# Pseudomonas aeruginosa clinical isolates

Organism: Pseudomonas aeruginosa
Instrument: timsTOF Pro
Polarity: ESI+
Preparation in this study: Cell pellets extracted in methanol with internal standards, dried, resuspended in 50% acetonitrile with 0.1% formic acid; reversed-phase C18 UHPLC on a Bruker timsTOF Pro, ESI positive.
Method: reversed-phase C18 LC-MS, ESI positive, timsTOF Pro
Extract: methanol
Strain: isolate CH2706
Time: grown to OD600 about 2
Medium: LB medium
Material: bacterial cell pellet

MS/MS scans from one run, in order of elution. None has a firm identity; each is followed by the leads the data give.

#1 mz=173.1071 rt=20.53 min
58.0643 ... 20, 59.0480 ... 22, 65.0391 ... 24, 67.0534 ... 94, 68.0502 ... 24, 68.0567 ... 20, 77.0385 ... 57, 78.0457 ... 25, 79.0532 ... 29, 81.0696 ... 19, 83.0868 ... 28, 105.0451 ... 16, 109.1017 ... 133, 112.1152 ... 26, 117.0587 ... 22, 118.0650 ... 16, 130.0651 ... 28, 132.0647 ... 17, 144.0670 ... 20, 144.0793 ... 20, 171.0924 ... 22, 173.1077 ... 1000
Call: Best ion formula, uncertain: C11H13N2+.

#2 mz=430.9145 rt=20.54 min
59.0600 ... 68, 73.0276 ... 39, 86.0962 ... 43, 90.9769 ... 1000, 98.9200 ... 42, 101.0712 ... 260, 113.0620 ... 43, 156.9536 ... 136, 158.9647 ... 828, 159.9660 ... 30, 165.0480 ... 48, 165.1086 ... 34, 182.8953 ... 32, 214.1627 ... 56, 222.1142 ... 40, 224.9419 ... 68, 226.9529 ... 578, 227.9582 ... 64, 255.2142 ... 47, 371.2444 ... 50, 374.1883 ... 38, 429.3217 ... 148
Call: Likely salt cluster ion: C6H6O12Na7+. (p = 0.84)

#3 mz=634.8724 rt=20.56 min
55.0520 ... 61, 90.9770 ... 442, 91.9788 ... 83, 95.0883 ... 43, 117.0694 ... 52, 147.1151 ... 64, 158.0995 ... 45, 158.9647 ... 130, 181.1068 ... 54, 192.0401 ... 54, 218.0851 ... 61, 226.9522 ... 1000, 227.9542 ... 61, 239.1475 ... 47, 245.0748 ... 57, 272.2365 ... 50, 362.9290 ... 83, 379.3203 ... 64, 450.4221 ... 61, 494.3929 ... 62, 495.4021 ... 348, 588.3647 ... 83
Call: Reads as inorganic or metal-containing ion. A better scan would help confirm this. (p = 0.77)

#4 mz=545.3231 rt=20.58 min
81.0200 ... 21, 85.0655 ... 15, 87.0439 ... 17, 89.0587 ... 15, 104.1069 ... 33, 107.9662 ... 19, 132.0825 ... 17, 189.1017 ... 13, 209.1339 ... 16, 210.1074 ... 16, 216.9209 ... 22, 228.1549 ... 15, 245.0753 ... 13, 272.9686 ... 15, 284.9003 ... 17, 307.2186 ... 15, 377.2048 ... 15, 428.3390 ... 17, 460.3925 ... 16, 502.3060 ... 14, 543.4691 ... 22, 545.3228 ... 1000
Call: Fragments with one fitting formula: 104.1069 C5H14NO+, 87.0439 C4H7O2+. Possible markers: 104.1069 (choline). No confident formula. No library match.

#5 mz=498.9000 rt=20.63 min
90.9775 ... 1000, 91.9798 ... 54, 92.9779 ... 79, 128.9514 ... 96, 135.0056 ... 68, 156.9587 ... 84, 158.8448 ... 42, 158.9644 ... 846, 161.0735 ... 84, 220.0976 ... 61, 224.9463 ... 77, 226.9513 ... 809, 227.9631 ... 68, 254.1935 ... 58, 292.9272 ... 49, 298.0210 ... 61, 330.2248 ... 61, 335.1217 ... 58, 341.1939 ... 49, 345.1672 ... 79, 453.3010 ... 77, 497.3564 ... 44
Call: Likely salt cluster ion: C7H3O10F6Na6+. (p = 0.96)

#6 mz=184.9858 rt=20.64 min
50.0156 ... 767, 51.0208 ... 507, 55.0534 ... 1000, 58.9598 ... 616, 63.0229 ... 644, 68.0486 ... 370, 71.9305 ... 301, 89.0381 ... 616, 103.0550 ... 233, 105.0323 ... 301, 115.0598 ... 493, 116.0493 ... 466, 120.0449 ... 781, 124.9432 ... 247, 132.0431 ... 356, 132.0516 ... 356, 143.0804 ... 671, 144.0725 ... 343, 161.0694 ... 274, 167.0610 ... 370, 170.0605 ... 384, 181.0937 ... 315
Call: No confident formula. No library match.

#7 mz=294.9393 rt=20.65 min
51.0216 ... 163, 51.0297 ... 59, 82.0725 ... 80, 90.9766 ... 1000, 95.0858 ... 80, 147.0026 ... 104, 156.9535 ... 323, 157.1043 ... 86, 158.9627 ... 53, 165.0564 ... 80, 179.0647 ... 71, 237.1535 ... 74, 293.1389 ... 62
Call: Likely salt cluster ion: C4O4F6Na3+. (p = 0.97)

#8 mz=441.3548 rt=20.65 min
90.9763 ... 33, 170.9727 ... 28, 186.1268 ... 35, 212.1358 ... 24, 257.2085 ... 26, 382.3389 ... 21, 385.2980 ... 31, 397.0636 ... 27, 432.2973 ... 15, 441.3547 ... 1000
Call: Best ion formula, uncertain: C24H50NaO5+. This ion alone may not settle the call.

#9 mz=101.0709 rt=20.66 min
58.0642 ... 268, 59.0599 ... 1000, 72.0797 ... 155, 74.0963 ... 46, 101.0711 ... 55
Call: C4H9N2O+; most likely C4H8N2O as [M+H]+. No structure assigned. A better scan would help confirm this. (p = 0.86).
Peak formulas, by exact mass: m/z 101.0711 C4H9N2O+ precursor | m/z 59.0599 C2H7N2+ (loss of C2H2O)
Ranked candidates for C4H8N2O [M+H]+: 0.18 CC(=O)N(C)C=N (in silico) | 0.82 something else

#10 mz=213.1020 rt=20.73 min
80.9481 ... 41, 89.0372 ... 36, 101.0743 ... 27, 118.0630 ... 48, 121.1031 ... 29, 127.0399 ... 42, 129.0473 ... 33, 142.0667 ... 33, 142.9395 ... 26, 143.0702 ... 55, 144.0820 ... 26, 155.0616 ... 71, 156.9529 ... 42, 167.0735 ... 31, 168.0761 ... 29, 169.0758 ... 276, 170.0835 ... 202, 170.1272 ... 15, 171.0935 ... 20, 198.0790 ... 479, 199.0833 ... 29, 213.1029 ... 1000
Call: [M+H]+ of C13H12N2O; a weak lead is Harmine, COc1ccc2c(c1)[nH]c1c(C)nccc12 or something close to it. A better scan would help confirm this. (p = 0.55).
Peak formulas, by exact mass: m/z 213.1029 C13H13N2O+ precursor | m/z 198.0790 C12H10N2O+• | m/z 170.0835 C11H10N2+• | m/z 169.0758 C11H9N2+ (loss of C2H4O)
Ranked candidates for C13H12N2O [M+H]+: 0.35 Harmine, COc1ccc2c(c1)[nH]c1c(C)nccc12 | 0.14 6-Methoxyharman, COc1ccc2[nH]c3c(C)nccc3c2c1 | 0.04 7-methoxy-1-methyl-2H-pyrido[3,4-b]indole, COc1ccc2c3cc[nH]c(C)c-3nc2c1 | 0.47 something else

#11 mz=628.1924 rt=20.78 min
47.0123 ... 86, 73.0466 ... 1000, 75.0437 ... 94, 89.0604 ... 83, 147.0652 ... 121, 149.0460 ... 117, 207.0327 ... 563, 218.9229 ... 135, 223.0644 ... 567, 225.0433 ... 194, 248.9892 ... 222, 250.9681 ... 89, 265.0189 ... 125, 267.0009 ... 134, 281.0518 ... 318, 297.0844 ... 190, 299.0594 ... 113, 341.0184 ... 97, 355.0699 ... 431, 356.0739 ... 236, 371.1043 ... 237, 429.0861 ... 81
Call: Fragments with one fitting formula: 149.0460 C6H5N4O+, 89.0604 C4H9O2+, 75.0437 C3H7O2+. No confident formula. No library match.

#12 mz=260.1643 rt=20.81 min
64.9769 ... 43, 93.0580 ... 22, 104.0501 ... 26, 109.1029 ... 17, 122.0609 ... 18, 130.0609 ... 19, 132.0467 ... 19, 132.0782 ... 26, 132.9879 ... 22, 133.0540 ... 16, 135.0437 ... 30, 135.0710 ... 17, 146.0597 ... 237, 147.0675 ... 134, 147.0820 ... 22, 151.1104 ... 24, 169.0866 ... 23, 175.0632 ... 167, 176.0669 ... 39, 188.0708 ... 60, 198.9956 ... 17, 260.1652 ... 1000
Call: Tentatively 2-heptyl-3-hydroxy-4(1H)-Quinolone, CCCCCCCc1nc2ccccc2c(O)c1O (C16H21NO2, [M+H]+). (p = 0.68).
Peak formulas, by exact mass: m/z 260.1652 C16H22NO2+ precursor | m/z 188.0708 C11H10NO2+ (loss of C5H12) | m/z 175.0632 C10H9NO2+• | m/z 147.0675 C9H9NO+• | m/z 146.0597 C9H8NO+ (loss of C7H14O) | m/z 135.0437 C8H7O2+ (loss of C8H15N) | m/z 122.0609 C7H8NO+ (loss of C9H14O) | m/z 104.0501 C7H6N+ (loss of C9H16O2)
Ranked candidates for C16H21NO2 [M+H]+: 0.68 2-heptyl-3-hydroxy-4(1H)-Quinolone, CCCCCCCc1nc2ccccc2c(O)c1O | 0.32 something else

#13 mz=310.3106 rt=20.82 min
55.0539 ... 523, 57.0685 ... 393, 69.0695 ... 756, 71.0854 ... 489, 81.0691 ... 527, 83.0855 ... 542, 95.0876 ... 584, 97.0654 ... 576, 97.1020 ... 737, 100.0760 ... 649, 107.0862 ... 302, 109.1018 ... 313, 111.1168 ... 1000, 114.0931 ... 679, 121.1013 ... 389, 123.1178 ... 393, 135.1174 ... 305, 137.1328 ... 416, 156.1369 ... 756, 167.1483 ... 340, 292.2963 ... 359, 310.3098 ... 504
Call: C20H40NO+; most likely C20H39NO as [M+H]+. No structure assigned. (p = 0.84).
Peak formulas, by exact mass: m/z 310.3098 C20H40NO+ precursor | m/z 137.1328 C10H17+ (loss of C10H23NO) | m/z 135.1174 C10H15+ (loss of C10H25NO) | m/z 123.1178 C9H15+ (loss of C11H25NO) | m/z 121.1013 C9H13+ (loss of C11H27NO) | m/z 111.1168 C8H15+ (loss of C12H25NO) | m/z 109.1018 C8H13+ | m/z 107.0862 C8H11+ | m/z 100.0760 C5H10NO+ | m/z 97.1020 C7H13+ | m/z 97.0654 C6H9O+ | m/z 83.0855 C6H11+ | m/z 81.0691 C6H9+ | m/z 71.0854 C5H11+ | m/z 69.0695 C5H9+ | m/z 55.0539 C4H7+

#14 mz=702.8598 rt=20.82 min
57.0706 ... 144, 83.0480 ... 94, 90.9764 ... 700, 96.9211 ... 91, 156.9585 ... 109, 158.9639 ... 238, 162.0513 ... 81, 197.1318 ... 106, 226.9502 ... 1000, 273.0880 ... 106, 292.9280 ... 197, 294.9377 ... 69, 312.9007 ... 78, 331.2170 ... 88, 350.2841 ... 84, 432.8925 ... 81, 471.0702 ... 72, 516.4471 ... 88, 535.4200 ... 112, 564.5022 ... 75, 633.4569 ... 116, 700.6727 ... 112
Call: Likely salt cluster ion: C7H14O21P2Na9+. A better scan would help confirm this. (p = 0.80)

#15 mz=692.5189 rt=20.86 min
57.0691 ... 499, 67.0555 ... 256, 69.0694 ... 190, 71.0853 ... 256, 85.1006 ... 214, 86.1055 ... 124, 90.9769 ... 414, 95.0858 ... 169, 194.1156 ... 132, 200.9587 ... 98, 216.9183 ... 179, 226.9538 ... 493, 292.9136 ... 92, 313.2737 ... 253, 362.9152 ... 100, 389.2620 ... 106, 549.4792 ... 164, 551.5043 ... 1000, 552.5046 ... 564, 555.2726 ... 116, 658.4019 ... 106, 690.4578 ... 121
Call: Fragments with one fitting formula: 95.0858 C7H11+, 71.0853 C5H11+, 69.0694 C5H9+. No confident formula. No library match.

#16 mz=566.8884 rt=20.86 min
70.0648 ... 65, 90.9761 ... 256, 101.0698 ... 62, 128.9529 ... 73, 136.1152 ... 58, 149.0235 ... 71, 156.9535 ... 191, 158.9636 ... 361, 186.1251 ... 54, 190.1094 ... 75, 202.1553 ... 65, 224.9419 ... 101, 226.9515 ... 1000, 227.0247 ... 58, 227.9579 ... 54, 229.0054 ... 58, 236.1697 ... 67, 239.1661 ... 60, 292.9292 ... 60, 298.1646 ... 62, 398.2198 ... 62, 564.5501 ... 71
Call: Reads as inorganic or metal-containing ion. A better scan would help confirm this. (p = 0.78)

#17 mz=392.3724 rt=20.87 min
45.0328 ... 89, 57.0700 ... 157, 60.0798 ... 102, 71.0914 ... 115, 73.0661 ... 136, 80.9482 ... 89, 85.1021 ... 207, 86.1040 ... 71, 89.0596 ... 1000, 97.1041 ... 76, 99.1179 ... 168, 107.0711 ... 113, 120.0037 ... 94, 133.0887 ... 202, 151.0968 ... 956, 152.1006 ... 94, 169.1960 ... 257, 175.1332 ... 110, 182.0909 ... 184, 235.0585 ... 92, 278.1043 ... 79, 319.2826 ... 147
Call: C22H50NO4+; most likely C22H46O4 as [M+NH4]+. No structure assigned. Class: Organooxygen compounds. (p = 0.89).
Peak formulas, by exact mass: m/z 175.1332 C9H19O3+ | m/z 169.1960 C12H25+ | m/z 151.0968 C6H15O4+ | m/z 107.0711 C4H11O3+ | m/z 99.1179 C7H15+ | m/z 85.1021 C6H13+ | m/z 57.0700 C4H9+ | m/z 45.0328 C2H5O+

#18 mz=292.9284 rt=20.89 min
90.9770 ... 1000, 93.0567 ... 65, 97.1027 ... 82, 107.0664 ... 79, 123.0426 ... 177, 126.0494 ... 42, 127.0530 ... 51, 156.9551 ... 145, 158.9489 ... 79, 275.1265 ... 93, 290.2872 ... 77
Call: Reads as inorganic or metal-containing ion. A better scan would help confirm this. (p = 0.77)

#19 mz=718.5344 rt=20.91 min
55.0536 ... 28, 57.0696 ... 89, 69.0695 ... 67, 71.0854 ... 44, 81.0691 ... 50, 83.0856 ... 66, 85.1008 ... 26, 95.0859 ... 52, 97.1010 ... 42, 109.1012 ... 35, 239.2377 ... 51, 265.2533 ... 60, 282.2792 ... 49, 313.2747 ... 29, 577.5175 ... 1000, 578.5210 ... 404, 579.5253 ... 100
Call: Precursor loses C2H8NO4P to 577.5175. Fragments with one fitting formula: 95.0859 C7H11+, 83.0856 C6H11+, 69.0695 C5H9+, 57.0696 C4H9+. No confident formula. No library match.

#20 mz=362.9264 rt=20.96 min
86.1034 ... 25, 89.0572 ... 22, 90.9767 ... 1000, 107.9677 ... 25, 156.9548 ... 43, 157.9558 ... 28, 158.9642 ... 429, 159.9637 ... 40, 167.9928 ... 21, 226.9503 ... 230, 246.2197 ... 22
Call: Likely salt cluster ion: C5H5O10Na6+. (p = 0.94)

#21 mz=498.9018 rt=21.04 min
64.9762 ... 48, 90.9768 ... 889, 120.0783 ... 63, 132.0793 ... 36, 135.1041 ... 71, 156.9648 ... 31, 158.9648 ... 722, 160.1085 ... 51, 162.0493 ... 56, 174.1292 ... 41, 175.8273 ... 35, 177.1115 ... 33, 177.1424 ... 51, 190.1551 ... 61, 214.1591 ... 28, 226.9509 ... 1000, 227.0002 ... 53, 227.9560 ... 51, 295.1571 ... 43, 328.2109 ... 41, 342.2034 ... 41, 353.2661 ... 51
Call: Likely salt cluster ion: C7H3O10F6Na6+. (p = 0.96)

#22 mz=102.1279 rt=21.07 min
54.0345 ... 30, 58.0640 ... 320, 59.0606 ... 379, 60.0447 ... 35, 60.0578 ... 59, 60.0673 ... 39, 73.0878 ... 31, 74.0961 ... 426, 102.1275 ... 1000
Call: Likely Triethylamine, CCN(CC)CC (C6H15N, [M+H]+).
